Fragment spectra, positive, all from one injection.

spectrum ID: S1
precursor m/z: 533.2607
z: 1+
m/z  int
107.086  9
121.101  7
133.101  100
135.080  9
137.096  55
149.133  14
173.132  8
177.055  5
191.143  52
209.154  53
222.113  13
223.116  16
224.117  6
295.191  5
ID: Tentatively CC1=CC(=O)CC(C)(C)C1C=CC(C)OC1OC(CO)C(O)C(O)C1OC1OC(CO)C(O)C(O)C1O or a related isomer (C25H40O12, [M+H]+). Likely class: Fatty Acyls. Confidence 0.50. Eluted at 1.4 min.
Peak assignments: 107.086 = C8H11+; 121.101 = C9H13+; 133.101 = C10H13+; 135.080 = C9H11O+; 137.096 = C9H13O+; 149.133 = C11H17+; 173.132 = C13H17+; 177.055 = C10H9O3+; 191.143 = C13H19O+; 209.154 = C13H21O2+; 295.191 = C17H27O4+
Candidates for C25H40O12 [M+H]+, with the chance of each: 12% CC1=CC(=O)CC(C)(C)C1C=CC(C)OC1OC(CO)C(O)C(O)C1OC1OC(CO)C(O)C(O)C1O; 11% CC1=CC(=O)CC(C)(C)C1C=CC(C)OC1OC(COC2OC(CO)C(O)C(O)C2O)C(O)C(O)C1O; 77% other

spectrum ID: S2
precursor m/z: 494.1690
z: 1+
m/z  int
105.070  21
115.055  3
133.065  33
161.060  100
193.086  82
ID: Ion C20H32NO11S+, likely [M+NH4]+ of C20H28O11S; structure open. Another ion of the same compound would help confirm this. Confidence 0.81. Eluted at 1.5 min.
Peak assignments: 105.070 = C8H9+; 133.065 = C9H9O+; 161.060 = C10H9O2+; 193.086 = C11H13O3+

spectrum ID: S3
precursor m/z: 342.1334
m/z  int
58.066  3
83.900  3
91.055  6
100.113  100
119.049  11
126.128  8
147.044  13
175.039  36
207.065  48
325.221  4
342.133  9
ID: Tentative composition C19H20NO5+. Confidence 0.86. Eluted at 1.5 min.
Peak assignments: 91.055 = C7H7+; 119.049 = C8H7O+; 147.044 = C9H7O2+ loss of C10H13NO3; 175.039 = C10H7O3+ loss of C9H13NO2; 207.065 = C11H11O4+ loss of C8H9NO; 342.133 = C19H20NO5+ (precursor)

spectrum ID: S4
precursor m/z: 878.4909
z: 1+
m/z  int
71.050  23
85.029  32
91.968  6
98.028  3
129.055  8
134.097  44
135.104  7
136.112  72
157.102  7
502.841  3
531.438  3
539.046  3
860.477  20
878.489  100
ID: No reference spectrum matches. No confident formula. Low-mass fragments fit 157.102 C12H13+, 136.112 C9H14N+, 134.097 C9H12N+, 85.029 C4H5O2+, 71.050 C4H7O+. Eluted at 1.9 min.

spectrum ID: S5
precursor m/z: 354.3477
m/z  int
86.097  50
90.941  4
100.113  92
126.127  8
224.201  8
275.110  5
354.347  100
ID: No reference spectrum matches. Candidate ion formulas, none certain: C21H44N3O+ 0.57. The first would be C21H43N3O as [M+H]+. If C21H44N3O+: peaks explained: 224.201 C14H26NO+, 126.127 C8H16N+, 100.113 C6H14N+, 86.097 C5H12N+. Eluted at 1.9 min.

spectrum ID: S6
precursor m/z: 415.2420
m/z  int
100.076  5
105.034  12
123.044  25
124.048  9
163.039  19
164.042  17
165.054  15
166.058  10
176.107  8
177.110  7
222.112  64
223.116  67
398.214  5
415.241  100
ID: Ion C23H32N3O4+, likely [M+H]+ of C23H31N3O4; structure open. The selected precursor is its M+1 isotope peak. Confidence 0.81. Eluted at 1.4 min.

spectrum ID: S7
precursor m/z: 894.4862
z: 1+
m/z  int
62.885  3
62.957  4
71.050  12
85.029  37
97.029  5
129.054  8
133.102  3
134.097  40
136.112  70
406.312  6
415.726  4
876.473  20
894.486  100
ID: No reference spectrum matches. No confident formula. Losses from the precursor: H2O to 876.473. Low-mass fragments fit 136.112 C9H14N+, 134.097 C9H12N+, 85.029 C4H5O2+, 71.050 C4H7O+. Eluted at 1.9 min.

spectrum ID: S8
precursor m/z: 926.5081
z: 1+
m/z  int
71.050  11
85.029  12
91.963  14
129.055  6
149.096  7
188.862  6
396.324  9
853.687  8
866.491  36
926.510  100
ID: Tentative composition C47H76NO17+. Confidence 0.72. Eluted at 2.1 min.
Peak assignments: 71.050 = C4H7O+; 85.029 = C4H5O2+; 129.055 = C6H9O3+; 149.096 = C10H13O+; 866.491 = C45H72NO15+ loss of C2H4O2; 926.510 = C47H76NO17+ (precursor)

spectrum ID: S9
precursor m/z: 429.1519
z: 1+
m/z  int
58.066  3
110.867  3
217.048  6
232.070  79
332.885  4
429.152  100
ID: Tentative composition C21H26NaO8+. A better scan would help confirm this. Confidence 0.81. Eluted at 1.7 min.
Peak assignments: 217.048 = C10H10NaO4+; 232.070 = C11H13NaO4+•; 429.152 = C21H26NaO8+ (precursor)

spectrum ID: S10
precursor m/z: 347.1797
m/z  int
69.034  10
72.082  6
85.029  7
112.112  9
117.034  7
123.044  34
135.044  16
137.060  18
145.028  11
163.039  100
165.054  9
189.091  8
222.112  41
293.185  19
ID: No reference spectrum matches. No confident formula. Low-mass fragments fit 112.112 C7H14N+, 85.029 C4H5O2+, 72.082 C4H10N+, 69.034 C4H5O+. Eluted at 1.4 min.

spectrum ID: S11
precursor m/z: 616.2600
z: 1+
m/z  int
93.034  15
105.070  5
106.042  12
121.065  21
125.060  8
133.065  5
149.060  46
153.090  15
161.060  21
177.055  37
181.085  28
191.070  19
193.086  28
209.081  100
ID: Tentatively COc1cc(C=CCO)cc(OC)c1OC(CO)C(O)c1cc(OC)c(OC2OC(CO)C(O)C(O)C2O)c(OC)c1 or a related isomer (C28H38O14, [M+NH4]+). Confidence 0.52. Eluted at 1.3 min.
Peak assignments: 93.034 = C6H5O+; 105.070 = C8H9+; 106.042 = C7H6O+•; 121.065 = C8H9O+; 125.060 = C7H9O2+; 133.065 = C9H9O+; 149.060 = C9H9O2+; 153.090 = C9H13O2+; 161.060 = C10H9O2+; 177.055 = C10H9O3+; 181.085 = C10H13O3+; 191.070 = C11H11O3+; 193.086 = C11H13O3+; 209.081 = C11H13O4+
Candidates for C28H38O14 [M+NH4]+, with the chance of each: 11% COc1cc(C=CCO)cc(OC)c1OC(CO)C(O)c1cc(OC)c(OC2OC(CO)C(O)C(O)C2O)c(OC)c1; 9% COc1cc(C(O)C(COC2OC(CO)C(O)C(O)C2O)Oc2c(OC)cc(C=CCO)cc2OC)cc(OC)c1O; 4% COc1cc(C(O)C(CO)Oc2c(OC)cc(C=CCOC3OC(CO)C(O)C(O)C3O)cc2OC)cc(OC)c1O; 3% COc1cc(C(O)C(COC2C(O)OC(CO)C(O)C2O)Oc2c(OC)cc(C=CCO)cc2OC)cc(OC)c1O; 73% other

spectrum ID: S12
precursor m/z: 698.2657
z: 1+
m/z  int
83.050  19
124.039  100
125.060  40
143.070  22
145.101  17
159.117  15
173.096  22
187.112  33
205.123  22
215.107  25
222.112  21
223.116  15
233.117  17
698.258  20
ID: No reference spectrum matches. Candidate ion formulas, none certain: C32H44NO16+ 0.46. Low-mass fragments fit 159.117 C12H15+, 145.101 C11H13+. Eluted at 1.4 min.

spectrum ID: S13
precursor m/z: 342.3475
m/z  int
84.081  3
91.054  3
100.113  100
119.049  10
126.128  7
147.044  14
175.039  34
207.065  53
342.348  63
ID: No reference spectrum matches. No confident formula. Low-mass fragments fit 126.128 C8H16N+, 100.113 C6H14N+. Eluted at 1.5 min.

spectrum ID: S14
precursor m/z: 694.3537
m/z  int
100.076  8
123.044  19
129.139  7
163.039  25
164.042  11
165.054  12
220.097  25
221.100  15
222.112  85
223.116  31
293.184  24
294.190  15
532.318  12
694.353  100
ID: Likely O=C(C=Cc1ccc(O)c(O)c1)NCCCN(CCCCNCCCNC(=O)CCc1ccc(O)c(O)c1)C(=O)CCc1ccc(O)c(O)c1 (C37H48N4O9, [M+H]+). Likely class: Phenols. The selected precursor is its M+1 isotope peak. Confidence 0.71. Eluted at 1.4 min.

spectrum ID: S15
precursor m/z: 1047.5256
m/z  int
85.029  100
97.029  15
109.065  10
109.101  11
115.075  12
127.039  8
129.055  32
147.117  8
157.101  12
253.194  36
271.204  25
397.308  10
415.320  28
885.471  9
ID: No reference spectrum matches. No confident formula. Low-mass fragments fit 157.101 C12H13+, 147.117 C11H15+, 109.101 C8H13+, 85.029 C4H5O2+. Eluted at 2.1 min.

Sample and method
Source: Solanum tuberosum
Mass spectrometer: Orbitrap
Study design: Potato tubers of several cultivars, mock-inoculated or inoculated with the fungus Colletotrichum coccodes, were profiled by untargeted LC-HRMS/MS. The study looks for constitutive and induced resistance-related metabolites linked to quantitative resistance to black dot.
Material: tuber skin (periderm)
Extract: methanol with 1% acetic acid
